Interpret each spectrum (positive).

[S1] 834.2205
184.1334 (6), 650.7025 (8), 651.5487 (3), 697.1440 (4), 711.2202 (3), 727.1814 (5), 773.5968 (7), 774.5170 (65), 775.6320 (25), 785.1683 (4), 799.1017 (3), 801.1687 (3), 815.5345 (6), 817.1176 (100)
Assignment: Reads as siloxane background ion. A better scan would help confirm this. Retention 19.8 min.

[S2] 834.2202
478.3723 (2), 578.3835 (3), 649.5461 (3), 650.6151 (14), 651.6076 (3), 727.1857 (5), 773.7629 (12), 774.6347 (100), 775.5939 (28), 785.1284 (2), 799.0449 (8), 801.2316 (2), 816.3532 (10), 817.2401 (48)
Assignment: Reads as siloxane background ion. A better scan would help confirm this. Retention 20.4 min.

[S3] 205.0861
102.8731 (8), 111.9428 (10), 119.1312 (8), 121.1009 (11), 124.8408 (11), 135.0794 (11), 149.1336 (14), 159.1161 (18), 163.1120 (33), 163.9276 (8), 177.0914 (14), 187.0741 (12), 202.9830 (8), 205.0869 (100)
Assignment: Best ion formula, uncertain: C12H13O3+. A better scan would help confirm this. Retention 20.7 min.

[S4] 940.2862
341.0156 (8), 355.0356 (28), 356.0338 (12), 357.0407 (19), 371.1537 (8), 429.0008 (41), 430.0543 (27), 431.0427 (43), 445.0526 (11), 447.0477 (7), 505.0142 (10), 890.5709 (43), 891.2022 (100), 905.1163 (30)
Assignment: Reads as siloxane background ion. A better scan would help confirm this. Retention 20.2 min.

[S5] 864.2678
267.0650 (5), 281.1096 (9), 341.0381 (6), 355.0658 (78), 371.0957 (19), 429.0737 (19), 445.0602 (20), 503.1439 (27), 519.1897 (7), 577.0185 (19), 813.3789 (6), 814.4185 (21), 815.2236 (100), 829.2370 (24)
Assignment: Reads as siloxane background ion. A better scan would help confirm this. Retention 18.9 min.

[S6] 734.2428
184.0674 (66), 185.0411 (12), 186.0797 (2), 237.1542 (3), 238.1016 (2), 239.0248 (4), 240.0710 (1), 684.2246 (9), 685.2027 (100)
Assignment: No annotation. Retention 18.7 min.

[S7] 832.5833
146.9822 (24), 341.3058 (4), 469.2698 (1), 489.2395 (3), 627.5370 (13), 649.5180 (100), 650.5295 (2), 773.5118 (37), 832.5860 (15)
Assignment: A weak lead: PC 38:4, C46H84NO8P, [M+Na]+. Retention 20.5 min.
Peak formulas, by exact mass: m/z 146.9822 C2H5NaO4P+ | m/z 627.5370 C41H71O4+ | m/z 773.5118 C43H75NaO8P+ loss of C3H9N | m/z 832.5860 C46H84NNaO8P+ precursor

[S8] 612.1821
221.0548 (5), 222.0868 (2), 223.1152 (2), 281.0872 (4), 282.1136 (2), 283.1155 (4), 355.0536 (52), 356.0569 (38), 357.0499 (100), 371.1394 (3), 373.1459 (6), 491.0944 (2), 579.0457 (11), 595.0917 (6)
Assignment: Reads as siloxane background ion. A better scan would help confirm this. Retention 20.4 min.

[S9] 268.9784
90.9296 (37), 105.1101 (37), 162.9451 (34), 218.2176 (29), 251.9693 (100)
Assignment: Reads as inorganic or metal-containing ion. Retention 20.4 min.

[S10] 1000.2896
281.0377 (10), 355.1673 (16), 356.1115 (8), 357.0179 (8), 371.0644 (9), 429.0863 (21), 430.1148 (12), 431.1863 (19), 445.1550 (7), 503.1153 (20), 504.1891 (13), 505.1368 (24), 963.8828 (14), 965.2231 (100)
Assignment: Reads as siloxane background ion. A better scan would help confirm this. Retention 19.0 min.

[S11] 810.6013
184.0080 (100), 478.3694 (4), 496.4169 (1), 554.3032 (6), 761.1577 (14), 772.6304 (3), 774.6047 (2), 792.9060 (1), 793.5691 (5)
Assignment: A weak lead: PC 38:4, C46H85NO8P, [M]+. Retention 20.1 min.

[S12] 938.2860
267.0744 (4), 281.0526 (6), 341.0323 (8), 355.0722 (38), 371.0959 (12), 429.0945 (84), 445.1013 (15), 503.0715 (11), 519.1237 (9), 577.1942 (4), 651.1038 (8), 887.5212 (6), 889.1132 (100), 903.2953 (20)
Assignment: Reads as siloxane background ion. A better scan would help confirm this. Retention 20.2 min.

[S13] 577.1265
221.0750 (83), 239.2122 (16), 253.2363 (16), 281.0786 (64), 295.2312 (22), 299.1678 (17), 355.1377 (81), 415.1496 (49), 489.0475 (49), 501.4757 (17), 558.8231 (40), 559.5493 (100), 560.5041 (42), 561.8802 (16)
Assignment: Reads as siloxane background ion. A better scan would help confirm this. Retention 20.5 min.

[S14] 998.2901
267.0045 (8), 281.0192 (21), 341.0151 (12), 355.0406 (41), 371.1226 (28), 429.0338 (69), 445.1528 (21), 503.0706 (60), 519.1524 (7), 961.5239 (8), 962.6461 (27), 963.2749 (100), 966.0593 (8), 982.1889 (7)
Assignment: Reads as siloxane background ion. A better scan would help confirm this. Retention 19.0 min.

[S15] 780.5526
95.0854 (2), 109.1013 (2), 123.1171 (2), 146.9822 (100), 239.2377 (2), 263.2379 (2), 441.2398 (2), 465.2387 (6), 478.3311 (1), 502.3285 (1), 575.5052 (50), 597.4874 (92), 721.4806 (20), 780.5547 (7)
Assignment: Ion C42H80NNaO8P+, likely [M+Na]+ of C42H80NO8P; structure open. Retention 18.8 min.
Peak formulas, by exact mass: m/z 146.9822 C2H5NaO4P+ | m/z 465.2387 C23H39NaO6P+ | m/z 575.5052 C37H67O4+ | m/z 721.4806 C39H71NaO8P+ loss of C3H9N | m/z 780.5547 C42H80NNaO8P+ precursor

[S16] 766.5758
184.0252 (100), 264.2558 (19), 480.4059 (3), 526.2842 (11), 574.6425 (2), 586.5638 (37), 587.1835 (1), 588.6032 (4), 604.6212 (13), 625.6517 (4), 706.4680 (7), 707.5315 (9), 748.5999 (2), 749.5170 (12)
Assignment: Best ion formula, uncertain: C44H81NO7P+. A better scan would help confirm this. Retention 19.6 min.

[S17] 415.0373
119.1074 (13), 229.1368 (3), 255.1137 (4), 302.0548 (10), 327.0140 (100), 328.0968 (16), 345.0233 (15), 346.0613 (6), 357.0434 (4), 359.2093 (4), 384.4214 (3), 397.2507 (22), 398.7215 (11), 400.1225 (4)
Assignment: Reads as inorganic or metal-containing ion. A better scan would help confirm this. Retention 18.7 min.

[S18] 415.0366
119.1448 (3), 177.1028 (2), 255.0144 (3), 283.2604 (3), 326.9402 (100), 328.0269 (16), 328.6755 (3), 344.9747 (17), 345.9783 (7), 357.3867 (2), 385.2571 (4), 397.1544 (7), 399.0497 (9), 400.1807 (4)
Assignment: Reads as inorganic or metal-containing ion. A better scan would help confirm this. Retention 20.4 min.

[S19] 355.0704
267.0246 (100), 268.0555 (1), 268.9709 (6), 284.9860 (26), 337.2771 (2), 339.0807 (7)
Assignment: Reads as inorganic or metal-containing ion. A better scan would help confirm this. Retention 18.8 min.

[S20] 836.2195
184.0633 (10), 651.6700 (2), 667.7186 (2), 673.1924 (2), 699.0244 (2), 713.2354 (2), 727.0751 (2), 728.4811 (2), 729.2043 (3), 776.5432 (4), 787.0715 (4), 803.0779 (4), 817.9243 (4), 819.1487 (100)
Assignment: Reads as siloxane background ion. A better scan would help confirm this. Retention 19.8 min.

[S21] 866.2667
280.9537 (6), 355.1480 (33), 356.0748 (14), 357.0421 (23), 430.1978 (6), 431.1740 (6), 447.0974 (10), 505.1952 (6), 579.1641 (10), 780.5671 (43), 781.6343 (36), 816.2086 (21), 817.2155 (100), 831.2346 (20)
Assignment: Reads as siloxane background ion. A better scan would help confirm this. Retention 18.9 min.

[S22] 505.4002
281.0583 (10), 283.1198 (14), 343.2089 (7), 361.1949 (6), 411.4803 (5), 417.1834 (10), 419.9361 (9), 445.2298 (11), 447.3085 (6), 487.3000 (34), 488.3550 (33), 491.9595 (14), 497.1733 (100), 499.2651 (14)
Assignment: Best ion formula, uncertain: C30H53N2O4+. A better scan would help confirm this. Some main peaks are unassigned, so the spectrum may be mixed. Retention 19.1 min.

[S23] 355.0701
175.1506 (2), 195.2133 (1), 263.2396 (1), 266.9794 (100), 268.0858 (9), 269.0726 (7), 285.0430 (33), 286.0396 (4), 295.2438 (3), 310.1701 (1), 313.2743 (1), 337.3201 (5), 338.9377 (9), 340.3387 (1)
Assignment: Reads as siloxane background ion. A better scan would help confirm this. Retention 20.5 min.

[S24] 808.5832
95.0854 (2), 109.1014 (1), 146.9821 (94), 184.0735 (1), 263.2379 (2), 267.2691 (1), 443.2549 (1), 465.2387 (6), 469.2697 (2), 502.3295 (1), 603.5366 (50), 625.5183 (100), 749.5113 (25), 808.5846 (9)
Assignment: Best ion formula, uncertain: C44H84NNaO8P+. Class: Glycerophospholipids. Retention 20.7 min.
Peak formulas, by exact mass: m/z 146.9821 C2H5NaO4P+ | m/z 465.2387 C23H39NaO6P+ | m/z 603.5366 C39H71O4+ | m/z 749.5113 C41H75NaO8P+ loss of C3H9N | m/z 808.5846 C44H84NNaO8P+ precursor

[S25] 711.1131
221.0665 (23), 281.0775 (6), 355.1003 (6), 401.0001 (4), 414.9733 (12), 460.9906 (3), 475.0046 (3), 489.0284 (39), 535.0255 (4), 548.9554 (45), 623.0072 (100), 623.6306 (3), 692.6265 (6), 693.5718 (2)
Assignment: Reads as siloxane background ion. A better scan would help confirm this. Retention 19.9 min.

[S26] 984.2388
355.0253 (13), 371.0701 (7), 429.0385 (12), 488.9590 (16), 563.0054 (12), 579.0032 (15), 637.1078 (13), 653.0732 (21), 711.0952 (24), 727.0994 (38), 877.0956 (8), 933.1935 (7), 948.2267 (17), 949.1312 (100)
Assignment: Reads as siloxane background ion. A better scan would help confirm this. Retention 19.6 min.

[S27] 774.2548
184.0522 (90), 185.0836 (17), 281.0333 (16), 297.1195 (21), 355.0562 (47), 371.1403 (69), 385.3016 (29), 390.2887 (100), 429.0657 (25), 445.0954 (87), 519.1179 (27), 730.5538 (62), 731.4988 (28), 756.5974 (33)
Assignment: Reads as siloxane background ion. A better scan would help confirm this. Retention 19.8 min.

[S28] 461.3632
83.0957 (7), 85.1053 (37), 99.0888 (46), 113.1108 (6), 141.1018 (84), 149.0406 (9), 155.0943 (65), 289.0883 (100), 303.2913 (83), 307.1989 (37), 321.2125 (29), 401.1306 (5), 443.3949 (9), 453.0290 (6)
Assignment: Best ion formula, uncertain: C29H49O4+. A better scan would help confirm this. Some main peaks are unassigned, so the spectrum may be mixed. Retention 19.2 min.

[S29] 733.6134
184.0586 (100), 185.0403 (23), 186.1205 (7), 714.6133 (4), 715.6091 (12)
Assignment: Best ion formula, uncertain: C42H86O7P+. A better scan would help confirm this. Retention 20.2 min.

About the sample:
Source: Homo sapiens
Instrument: LTQ Velos ETD
Preparation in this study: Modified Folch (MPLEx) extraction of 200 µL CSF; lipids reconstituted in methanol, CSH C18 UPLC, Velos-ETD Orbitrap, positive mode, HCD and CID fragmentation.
Sample: clinical group: reference population (no known metabolic disease); method: lipidomics LC-MS/MS positive mode; material: cerebrospinal fluid
Data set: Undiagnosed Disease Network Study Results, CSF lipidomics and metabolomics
